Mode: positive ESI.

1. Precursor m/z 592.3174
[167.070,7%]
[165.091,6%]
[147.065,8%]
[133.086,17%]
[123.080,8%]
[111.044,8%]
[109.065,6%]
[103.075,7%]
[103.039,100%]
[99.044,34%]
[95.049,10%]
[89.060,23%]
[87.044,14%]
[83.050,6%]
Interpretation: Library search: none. Ranked ion formulas (unconfirmed): C24H50NO15+, score 0.48. Small ions: 147.065 C6H11O4+, 133.086 C6H13O3+, 123.080 C8H11O+, 111.044 C6H7O2+, 109.065 C7H9O+, 103.075 C5H11O2+, 103.039 C4H7O3+, 99.044 C5H7O2+, 95.049 C6H7O+, 89.060 C4H9O2+, 87.044 C4H7O2+, 83.050 C5H7O+. Commonly read as 133.086 (polyethylene glycol unit), 89.060 (polyethylene glycol unit), though other structures fit. Eluted at 271 s.

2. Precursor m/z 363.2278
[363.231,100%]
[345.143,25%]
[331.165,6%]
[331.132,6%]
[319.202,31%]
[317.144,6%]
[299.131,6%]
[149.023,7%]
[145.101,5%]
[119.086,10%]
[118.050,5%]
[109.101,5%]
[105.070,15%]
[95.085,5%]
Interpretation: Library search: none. No confident formula. Small ions: 145.101 C11H13+, 119.086 C9H11+, 118.050 C4H8NO3+, 109.101 C8H13+, 105.070 C8H9+, 95.085 C7H11+. Eluted at 239 s.

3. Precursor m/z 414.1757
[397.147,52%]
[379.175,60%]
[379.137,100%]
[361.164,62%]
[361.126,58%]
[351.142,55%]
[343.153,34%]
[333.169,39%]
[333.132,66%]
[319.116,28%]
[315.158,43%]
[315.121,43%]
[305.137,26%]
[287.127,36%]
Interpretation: Composition C19H28NO9+; not identified further. A better scan would help confirm this. Eluted at 297 s.

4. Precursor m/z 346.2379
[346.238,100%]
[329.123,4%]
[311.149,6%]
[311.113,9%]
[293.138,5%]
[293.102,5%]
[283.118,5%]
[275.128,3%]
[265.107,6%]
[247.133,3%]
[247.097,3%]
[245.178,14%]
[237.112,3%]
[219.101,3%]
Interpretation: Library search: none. No confident formula. Eluted at 275 s.

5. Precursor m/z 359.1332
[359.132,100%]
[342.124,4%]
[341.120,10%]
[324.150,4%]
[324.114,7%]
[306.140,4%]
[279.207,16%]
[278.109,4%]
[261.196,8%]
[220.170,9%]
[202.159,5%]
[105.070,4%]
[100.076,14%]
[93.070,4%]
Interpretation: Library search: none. No confident formula. Small ions: 105.070 C8H9+, 100.076 C5H10NO+, 93.070 C7H9+. Eluted at 249 s.

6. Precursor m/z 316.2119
[299.119,6%]
[281.143,3%]
[281.108,10%]
[263.132,3%]
[263.096,6%]
[253.112,4%]
[235.097,5%]
[217.086,3%]
[128.107,4%]
[123.117,21%] C9H15+ (loss of C7H15NO5)
[115.039,4%] C5H7O3+
[102.091,100%] C5H12NO+
[84.081,4%] C5H10N+
[81.070,6%] C6H9+
Interpretation: Ion C16H30NO5+, likely [M+H]+ of C16H29NO5; structure open. Eluted at 186 s.

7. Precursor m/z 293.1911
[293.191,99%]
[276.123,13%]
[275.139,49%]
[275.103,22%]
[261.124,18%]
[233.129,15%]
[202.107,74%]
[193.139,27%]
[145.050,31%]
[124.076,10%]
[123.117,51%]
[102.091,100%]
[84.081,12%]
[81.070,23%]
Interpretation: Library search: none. No confident formula. Small ions: 123.117 C9H15+, 102.091 C5H12NO+, 84.081 C5H10N+, 81.070 C6H9+. Eluted at 187 s.

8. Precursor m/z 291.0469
[243.044,100%] C9H11N2O4S+ (loss of CH4S)
[215.049,4%]
[208.010,5%] C6H10NO3S2+ (loss of C4H5NO)
[197.056,5%] C8H9N2O4+ (loss of C2H6S2)
[188.020,16%] C7H10NOS2+ (loss of C3H5NO3)
[168.012,9%] C7H6NO2S+ (loss of C3H9NO2S)
[142.050,11%] C6H8NO3+ (loss of C4H7NOS2)
[142.033,7%] C6H8NOS+ (loss of C4H7NO3S)
[140.017,30%] C6H6NOS+ (loss of C4H9NO3S)
[130.050,74%] C5H8NO3+ (loss of C5H7NOS2)
[112.039,22%] C5H6NO2+ (loss of C5H9NO2S2)
[109.052,8%]
[96.044,6%] C5H6NO+ (loss of C5H9NO3S2)
[84.045,12%] C4H6NO+
Interpretation: Ion C10H15N2O4S2+, likely [M+H]+ of C10H14N2O4S2; structure open. Eluted at 297 s.

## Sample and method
Source given for the study: Ocean Environmental Samples
Acquired on: Q Exactive
Study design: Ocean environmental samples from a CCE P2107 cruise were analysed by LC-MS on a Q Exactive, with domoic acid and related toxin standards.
Setting: ocean, CCE P2107 cruise
Method: Q Exactive
Study: 220420 CCEP2107JA EnvMetabOrbi
